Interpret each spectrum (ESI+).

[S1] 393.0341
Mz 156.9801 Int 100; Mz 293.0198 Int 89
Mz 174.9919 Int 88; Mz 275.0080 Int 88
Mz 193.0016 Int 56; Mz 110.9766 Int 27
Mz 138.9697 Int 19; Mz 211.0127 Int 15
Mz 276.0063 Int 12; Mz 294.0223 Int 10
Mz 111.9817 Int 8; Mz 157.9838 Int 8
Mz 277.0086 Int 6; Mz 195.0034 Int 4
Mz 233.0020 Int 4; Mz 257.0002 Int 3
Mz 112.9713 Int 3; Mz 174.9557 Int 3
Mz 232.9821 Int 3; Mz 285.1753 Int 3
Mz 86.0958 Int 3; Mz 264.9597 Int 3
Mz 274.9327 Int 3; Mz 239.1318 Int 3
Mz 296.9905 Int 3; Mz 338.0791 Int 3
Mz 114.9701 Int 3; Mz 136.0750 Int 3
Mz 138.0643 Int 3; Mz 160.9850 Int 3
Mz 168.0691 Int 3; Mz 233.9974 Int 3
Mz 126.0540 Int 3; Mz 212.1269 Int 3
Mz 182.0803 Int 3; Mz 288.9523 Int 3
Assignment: Candidate ion formulas, none certain: C11H13N4O10S+ (score 0.09, explains 85%). It comes off at 0.5 min.

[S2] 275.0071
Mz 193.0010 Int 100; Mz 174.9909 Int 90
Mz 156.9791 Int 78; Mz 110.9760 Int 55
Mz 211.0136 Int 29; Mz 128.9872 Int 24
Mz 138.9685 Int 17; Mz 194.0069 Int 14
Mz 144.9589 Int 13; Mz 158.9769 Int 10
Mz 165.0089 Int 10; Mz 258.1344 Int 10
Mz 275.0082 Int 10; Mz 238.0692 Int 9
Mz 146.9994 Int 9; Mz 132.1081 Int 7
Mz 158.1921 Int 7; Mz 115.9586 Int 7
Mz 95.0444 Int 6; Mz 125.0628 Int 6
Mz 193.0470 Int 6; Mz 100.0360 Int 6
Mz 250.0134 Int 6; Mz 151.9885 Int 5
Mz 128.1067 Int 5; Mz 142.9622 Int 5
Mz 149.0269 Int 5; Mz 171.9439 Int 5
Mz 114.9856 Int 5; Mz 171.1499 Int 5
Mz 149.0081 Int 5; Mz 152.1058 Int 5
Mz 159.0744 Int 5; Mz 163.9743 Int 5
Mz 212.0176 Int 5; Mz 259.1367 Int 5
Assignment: Likely metal adduct ion. (p = 0.84). It comes off at 0.5 min.

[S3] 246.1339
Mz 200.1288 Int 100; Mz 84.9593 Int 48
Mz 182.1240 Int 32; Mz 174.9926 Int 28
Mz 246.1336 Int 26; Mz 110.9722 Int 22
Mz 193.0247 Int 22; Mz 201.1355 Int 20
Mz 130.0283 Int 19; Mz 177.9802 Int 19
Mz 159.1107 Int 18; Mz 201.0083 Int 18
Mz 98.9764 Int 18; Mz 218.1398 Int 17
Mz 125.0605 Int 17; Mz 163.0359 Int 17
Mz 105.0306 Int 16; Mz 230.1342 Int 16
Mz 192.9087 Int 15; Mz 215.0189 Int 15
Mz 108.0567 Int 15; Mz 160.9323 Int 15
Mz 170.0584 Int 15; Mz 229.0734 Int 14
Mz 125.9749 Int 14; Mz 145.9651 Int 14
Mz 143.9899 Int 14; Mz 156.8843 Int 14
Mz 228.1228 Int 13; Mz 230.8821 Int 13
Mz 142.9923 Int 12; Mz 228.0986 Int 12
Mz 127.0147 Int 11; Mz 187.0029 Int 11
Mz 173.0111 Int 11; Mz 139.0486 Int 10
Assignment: Tentative composition C11H20NO5+. This scan alone may not settle the call. Some main peaks are unassigned, so the spectrum may be mixed. It comes off at 0.8 min.

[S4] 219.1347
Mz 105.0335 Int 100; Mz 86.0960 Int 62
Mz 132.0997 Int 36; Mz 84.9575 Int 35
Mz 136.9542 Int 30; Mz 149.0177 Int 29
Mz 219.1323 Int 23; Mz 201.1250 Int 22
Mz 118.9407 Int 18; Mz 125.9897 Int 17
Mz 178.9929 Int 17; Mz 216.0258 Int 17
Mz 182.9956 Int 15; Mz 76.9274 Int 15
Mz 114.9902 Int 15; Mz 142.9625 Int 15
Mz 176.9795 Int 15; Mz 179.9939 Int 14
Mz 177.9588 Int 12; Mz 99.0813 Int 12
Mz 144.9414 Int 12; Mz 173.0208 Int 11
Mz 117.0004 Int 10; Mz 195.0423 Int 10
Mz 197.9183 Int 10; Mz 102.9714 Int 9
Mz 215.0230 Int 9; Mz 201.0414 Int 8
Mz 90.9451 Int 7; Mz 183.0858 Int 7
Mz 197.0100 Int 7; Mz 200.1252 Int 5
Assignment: Ion formula C9H19N2O4+; adduct and structure open. This scan alone may not settle the call. Some main peaks are unassigned, so the spectrum may be mixed. It comes off at 1.2 min.

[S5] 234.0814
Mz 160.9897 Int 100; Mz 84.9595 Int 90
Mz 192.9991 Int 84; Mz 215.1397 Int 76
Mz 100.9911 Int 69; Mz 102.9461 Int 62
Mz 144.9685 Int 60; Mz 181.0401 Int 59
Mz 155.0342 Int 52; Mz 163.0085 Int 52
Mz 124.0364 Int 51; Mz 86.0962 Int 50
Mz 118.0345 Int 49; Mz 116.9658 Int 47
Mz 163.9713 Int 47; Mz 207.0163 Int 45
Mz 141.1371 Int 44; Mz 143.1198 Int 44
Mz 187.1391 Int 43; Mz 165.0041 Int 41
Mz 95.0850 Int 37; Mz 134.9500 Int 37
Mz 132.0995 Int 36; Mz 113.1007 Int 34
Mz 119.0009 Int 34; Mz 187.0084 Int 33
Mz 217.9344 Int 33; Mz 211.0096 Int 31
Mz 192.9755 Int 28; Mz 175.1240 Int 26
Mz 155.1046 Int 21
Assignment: No annotation. It comes off at 1.5 min.

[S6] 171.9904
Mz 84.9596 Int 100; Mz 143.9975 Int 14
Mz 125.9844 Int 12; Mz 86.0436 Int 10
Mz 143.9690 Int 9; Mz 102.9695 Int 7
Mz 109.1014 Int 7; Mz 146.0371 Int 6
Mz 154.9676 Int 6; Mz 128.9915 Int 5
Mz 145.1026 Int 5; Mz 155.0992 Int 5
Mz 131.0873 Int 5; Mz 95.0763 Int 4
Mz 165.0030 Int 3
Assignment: Likely inorganic or metal-containing ion. (p = 0.80). It comes off at 1.9 min.

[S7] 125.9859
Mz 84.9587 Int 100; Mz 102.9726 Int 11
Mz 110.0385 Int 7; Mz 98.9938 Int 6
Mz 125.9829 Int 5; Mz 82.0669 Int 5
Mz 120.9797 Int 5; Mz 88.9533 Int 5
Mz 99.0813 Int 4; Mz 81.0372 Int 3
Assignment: Likely calcium adduct ion: CaC3H4NO2+. (p = 0.65). It comes off at 2.3 min.

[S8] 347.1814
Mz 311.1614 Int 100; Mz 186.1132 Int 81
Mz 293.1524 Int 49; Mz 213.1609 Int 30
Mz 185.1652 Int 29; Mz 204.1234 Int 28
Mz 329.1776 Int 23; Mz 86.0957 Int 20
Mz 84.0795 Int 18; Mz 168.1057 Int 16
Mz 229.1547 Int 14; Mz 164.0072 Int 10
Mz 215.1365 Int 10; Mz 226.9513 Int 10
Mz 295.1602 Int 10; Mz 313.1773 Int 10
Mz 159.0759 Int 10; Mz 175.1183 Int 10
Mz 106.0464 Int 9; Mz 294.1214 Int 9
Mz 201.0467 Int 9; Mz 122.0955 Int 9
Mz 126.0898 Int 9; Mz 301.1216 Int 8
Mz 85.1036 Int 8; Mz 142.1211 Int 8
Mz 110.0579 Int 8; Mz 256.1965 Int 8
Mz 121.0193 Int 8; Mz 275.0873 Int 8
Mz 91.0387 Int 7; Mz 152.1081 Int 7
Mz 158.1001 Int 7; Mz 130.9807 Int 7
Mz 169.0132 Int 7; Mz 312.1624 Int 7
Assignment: Tentative composition C15H27N2O7+. This scan alone may not settle the call. It comes off at 2.6 min.

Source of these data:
Organism or sample type: Homo sapiens
MS platform: maXis
Study design: Longitudinal fecal metabolomics of human infant stool samples collected at about months of age. The design is observational, with sample groups such as delivery mode (C-section or vaginal) and recent antibiotic use.
Preparation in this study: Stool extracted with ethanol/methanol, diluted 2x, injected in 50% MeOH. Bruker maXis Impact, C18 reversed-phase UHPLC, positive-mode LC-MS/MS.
Treatment: antibiotic use within <6 months
Material: stool
Clinical group: born by C-section
Extract: 90% EtOH
Title: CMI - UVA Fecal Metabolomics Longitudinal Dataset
